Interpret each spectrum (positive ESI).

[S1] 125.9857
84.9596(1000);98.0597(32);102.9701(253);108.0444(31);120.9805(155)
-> Likely calcium adduct ion: CaC3H4NO2+. RT 4.1 min.

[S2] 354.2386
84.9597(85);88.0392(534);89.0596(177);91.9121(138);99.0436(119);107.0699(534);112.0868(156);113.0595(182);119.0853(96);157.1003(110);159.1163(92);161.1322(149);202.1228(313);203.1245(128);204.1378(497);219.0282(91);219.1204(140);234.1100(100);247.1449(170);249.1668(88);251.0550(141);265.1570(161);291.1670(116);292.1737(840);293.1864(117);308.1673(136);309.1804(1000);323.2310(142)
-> Neutral losses: C2H7N to 309.1804. Fragments with one fitting formula: 161.1322 C12H17+, 159.1163 C12H15+, 157.1003 C12H13+, 119.0853 C9H11+, 113.0595 C6H9O2+, 112.0868 C5H10N3+, 107.0699 C4H11O3+, 89.0596 C4H9O2+, 88.0392 C3H6NO2+. Often a marker: 89.0596 (polyethylene glycol unit); isomers are possible. RT 3.6 min.

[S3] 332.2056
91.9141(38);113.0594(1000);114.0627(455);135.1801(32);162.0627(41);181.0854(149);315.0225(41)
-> Tentative composition C16H30NO6+. This scan alone may not settle the call. RT 4.0 min.
Peaks: 113.0594 = C6H9O2+ | 181.0854 = C10H13O3+ loss of C6H17NO3

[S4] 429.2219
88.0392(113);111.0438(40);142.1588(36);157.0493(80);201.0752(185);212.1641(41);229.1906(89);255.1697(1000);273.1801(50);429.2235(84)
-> C20H33N2O8+; most likely C20H32N2O8 as [M+H]+. No structure assigned. RT 3.9 min.
Peaks: 88.0392 = C3H6NO2+ | 157.0493 = C7H9O4+ | 201.0752 = C9H13O5+ | 212.1641 = C12H22NO2+ | 229.1906 = C12H25N2O2+ | 255.1697 = C13H23N2O3+ loss of C7H10O5 | 273.1801 = C13H25N2O4+ loss of C7H8O4 | 429.2235 = C20H33N2O8+ precursor

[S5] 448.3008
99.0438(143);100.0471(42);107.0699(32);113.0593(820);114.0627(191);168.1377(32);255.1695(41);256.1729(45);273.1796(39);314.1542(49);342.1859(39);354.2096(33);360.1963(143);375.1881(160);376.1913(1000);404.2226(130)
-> Fragments with one fitting formula: 113.0593 C6H9O2+, 99.0438 C5H7O2+. RT 3.8 min.

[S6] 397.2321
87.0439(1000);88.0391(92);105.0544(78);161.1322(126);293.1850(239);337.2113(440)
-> Tentative composition C20H33N2O6+. RT 4.1 min.
Peaks: 87.0439 = C4H7O2+ | 88.0391 = C3H6NO2+ | 105.0544 = C4H9O3+ | 161.1322 = C12H17+ | 293.1850 = C16H25N2O3+ loss of C4H8O3 | 337.2113 = C18H29N2O4+ loss of C2H4O2

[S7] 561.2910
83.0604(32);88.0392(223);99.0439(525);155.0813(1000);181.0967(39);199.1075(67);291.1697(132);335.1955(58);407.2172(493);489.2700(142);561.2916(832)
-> Ranked ion formulas (unconfirmed): C28H41N4O8+, score 0.09. Fragments with one fitting formula: 155.0813 C7H11N2O2+, 99.0439 C5H7O2+, 88.0392 C3H6NO2+. RT 3.4 min.

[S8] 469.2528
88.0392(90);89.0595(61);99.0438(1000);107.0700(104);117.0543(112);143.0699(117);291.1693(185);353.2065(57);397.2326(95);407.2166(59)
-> Tentative composition C23H37N2O8+. RT 3.5 min.
Peaks: 88.0392 = C3H6NO2+ | 89.0595 = C4H9O2+ | 99.0438 = C5H7O2+ | 107.0700 = C4H11O3+ | 117.0543 = C5H9O3+ | 143.0699 = C7H11O3+ | 291.1693 = C16H23N2O3+ loss of C7H14O5 | 353.2065 = C18H29N2O5+ loss of C5H8O3 | 397.2326 = C20H33N2O6+ loss of C3H4O2 | 407.2166 = C21H31N2O6+ loss of C2H6O2

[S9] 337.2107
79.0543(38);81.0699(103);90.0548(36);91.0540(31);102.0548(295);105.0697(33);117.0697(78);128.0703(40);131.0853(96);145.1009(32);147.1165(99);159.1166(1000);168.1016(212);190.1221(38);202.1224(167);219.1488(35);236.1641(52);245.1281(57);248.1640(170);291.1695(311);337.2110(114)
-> C18H29N2O4+; most likely C18H28N2O4 as [M+H]+. No structure assigned. RT 3.5 min.
Peaks: 81.0699 = C6H9+ | 102.0548 = C4H8NO2+ | 117.0697 = C9H9+ | 128.0703 = C6H10NO2+ | 131.0853 = C10H11+ | 147.1165 = C11H15+ loss of C7H14N2O4 | 159.1166 = C12H15+ loss of C6H14N2O4 | 168.1016 = C9H14NO2+ loss of C9H15NO2 | 202.1224 = C13H16NO+ loss of C5H13NO3 | 236.1641 = C14H22NO2+ loss of C4H7NO2 | 248.1640 = C15H22NO2+ loss of C3H7NO2 | 291.1695 = C16H23N2O3+ loss of C2H6O | 337.2110 = C18H29N2O4+ precursor

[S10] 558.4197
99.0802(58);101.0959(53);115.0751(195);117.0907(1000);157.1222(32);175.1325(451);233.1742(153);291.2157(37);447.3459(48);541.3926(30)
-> Tentatively PPG (9), CC(O)COC(C)COC(C)COC(C)COC(C)COC(C)COC(C)COC(C)COC(C)CO (C27H56O10, [M+NH4]+). RT 4.0 min.
Peaks: 99.0802 = C6H11O+ | 101.0959 = C6H13O+ | 115.0751 = C6H11O2+ | 117.0907 = C6H13O2+ | 175.1325 = C9H19O3+ | 233.1742 = C12H25O4+
Candidates for C27H56O10 [M+NH4]+, with the chance of each: PPG (9), CC(O)COC(C)COC(C)COC(C)COC(C)COC(C)COC(C)COC(C)COC(C)CO, p=67% | other, p=33%

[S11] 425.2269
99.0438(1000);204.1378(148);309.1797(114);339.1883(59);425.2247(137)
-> Ranked ion formulas (unconfirmed): C21H33N2O7+, score 0.64. If C21H33N2O7+: fragments: 309.1797 C16H25N2O4+, 204.1378 C13H18NO+, 99.0438 C5H7O2+. RT 3.7 min.

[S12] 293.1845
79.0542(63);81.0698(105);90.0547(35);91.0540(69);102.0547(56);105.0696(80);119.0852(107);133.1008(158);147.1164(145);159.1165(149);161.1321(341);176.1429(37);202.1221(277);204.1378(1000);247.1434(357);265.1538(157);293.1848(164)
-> Tentative composition C16H25N2O3+. RT 3.6 min.
Peaks: 79.0542 = C6H7+ | 81.0698 = C6H9+ | 91.0540 = C7H7+ | 102.0547 = C4H8NO2+ loss of C12H17NO | 105.0696 = C8H9+ loss of C8H16N2O3 | 119.0852 = C9H11+ loss of C7H14N2O3 | 133.1008 = C10H13+ loss of C6H12N2O3 | 147.1164 = C11H15+ loss of C5H10N2O3 | 159.1165 = C12H15+ loss of C4H10N2O3 | 161.1321 = C12H17+ loss of C4H8N2O3 | 202.1221 = C13H16NO+ loss of C3H9NO2 | 204.1378 = C13H18NO+ loss of C3H7NO2 | 247.1434 = C14H19N2O2+ loss of C2H6O | 265.1538 = C14H21N2O3+ loss of C2H4 | 293.1848 = C16H25N2O3+ precursor

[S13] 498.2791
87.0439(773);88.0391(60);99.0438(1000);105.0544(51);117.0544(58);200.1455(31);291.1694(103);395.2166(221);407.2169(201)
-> Ranked ion formulas (unconfirmed): C24H40N3O8+, score 0.62. Top candidate: [M+H]+ of C24H39N3O8. If C24H40N3O8+: assigned ions: 407.2169 C21H31N2O6+, 395.2166 C20H31N2O6+, 291.1694 C16H23N2O3+, 117.0544 C5H9O3+, 105.0544 C4H9O3+, 99.0438 C5H7O2+, 88.0391 C3H6NO2+, 87.0439 C4H7O2+. Neutral losses: C3H9NO2 to 407.2169. RT 4.1 min.

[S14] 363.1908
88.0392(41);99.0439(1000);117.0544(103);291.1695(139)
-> C19H27N2O5+; most likely C19H26N2O5 as [M+H]+. No structure assigned. RT 3.5 min.
Peaks: 88.0392 = C3H6NO2+ | 99.0439 = C5H7O2+ | 117.0544 = C5H9O3+ | 291.1695 = C16H23N2O3+ loss of C3H4O2

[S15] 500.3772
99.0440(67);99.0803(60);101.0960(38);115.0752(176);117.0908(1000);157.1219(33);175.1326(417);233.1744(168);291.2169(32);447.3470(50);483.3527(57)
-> [M+NH4]+ of C24H50O9, probably PPG (8), CC(O)COC(C)COC(C)COC(C)COC(C)COC(C)COC(C)COC(C)CO. Likely class: Organooxygen compounds. RT 3.7 min.
Peaks: 99.0440 = C5H7O2+ | 99.0803 = C6H11O+ | 115.0752 = C6H11O2+ | 117.0908 = C6H13O2+ | 175.1326 = C9H19O3+ | 233.1744 = C12H25O4+ | 483.3527 = C24H51O9+ loss of NH3
Candidates for C24H50O9 [M+NH4]+, with the chance of each: PPG (8), CC(O)COC(C)COC(C)COC(C)COC(C)COC(C)COC(C)COC(C)CO, p=77% | OCCCOCCCOCCCOCCCOCCCOCCCOCCCOCCCO, p=5% | CC(O)COC(C)COC(C)COC(C)COCC(C)OCC(C)OCC(C)OCC(C)O, p=4% | other, p=14%

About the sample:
Organism or sample type: Homo sapiens
Acquired on: Q Exactive
Preparation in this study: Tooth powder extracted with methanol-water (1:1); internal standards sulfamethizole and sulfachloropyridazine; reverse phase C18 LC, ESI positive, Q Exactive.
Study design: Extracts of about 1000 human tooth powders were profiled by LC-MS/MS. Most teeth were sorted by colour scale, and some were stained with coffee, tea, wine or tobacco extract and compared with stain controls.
Material: tooth powder
Method: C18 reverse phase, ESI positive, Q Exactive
Extract: methanol-water (1:1)
Clinical group: no disease reported
Dataset: phase2 1000 teeth
